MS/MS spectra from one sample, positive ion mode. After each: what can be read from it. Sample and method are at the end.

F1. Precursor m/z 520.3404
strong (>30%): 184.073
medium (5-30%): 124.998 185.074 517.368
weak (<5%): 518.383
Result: Likely formula C26H50NO7P ([M+H]+, ion C26H51NO7P+). Retention 10.7 min.

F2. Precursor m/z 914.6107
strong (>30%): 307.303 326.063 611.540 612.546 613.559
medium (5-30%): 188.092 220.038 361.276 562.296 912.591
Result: Not annotated. Retention 9.2 min.

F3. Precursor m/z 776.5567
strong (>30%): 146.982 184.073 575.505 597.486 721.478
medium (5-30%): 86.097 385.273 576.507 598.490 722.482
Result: Ion formula probably C45H79NO7P+. Retention 10.5 min.

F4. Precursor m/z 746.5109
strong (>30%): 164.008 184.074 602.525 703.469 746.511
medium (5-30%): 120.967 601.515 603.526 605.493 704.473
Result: Ion formula probably C41H74NNaO7P+. Retention 8.9 min.
Fragment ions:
164.008 = C2H8NNaO4P+
601.515 = C37H70NaO4+ loss of C4H4NO3P
703.469 = C39H69NaO7P+ loss of C2H5N
704.473 = C39H70NaO7P+•
746.511 = C41H74NNaO7P+ precursor

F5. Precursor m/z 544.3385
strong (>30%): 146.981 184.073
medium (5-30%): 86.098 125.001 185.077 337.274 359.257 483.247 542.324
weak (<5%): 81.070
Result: Probably LPC 20:4, C28H50NO7P, as [M+H]+. Retention 6.5 min.
Fragment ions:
81.070 = C6H9+
337.274 = C21H37O3+
359.257 = C23H35O3+ loss of C5H16NO4P

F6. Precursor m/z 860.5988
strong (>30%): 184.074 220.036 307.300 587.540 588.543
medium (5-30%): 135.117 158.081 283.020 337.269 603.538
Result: By mass alone: 135.117 C10H15+. Retention 9.7 min.

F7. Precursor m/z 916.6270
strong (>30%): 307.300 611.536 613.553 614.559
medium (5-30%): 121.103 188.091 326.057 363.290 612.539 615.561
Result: No confident match or formula. Retention 9.9 min.

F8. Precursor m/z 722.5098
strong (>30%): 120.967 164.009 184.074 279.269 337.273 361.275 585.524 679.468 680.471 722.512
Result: Ion formula probably C39H74NNaO7P+. Retention 9.8 min.
Fragment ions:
164.009 = C2H8NNaO4P+
279.269 = C19H35O+
337.273 = C21H37O3+
361.275 = C23H37O3+
585.524 = C37H70NaO3+ loss of C2H4NO4P
679.468 = C37H69NaO7P+ loss of C2H5N
722.512 = C39H74NNaO7P+ precursor

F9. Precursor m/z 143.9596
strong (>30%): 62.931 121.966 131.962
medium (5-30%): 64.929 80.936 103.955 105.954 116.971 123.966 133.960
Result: Likely inorganic or metal-containing ion. Retention 12.5 min.

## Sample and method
Mass spectrometer: maXis
Run details: blank or medium control
Study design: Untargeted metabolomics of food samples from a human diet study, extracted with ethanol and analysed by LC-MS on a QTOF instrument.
Extract: ethanol
Method: C18 RP-UPLC, Bruker maXis Impact QTOF
Material: food
Data set: ONR - Human Diet - QTOF
Tags: food
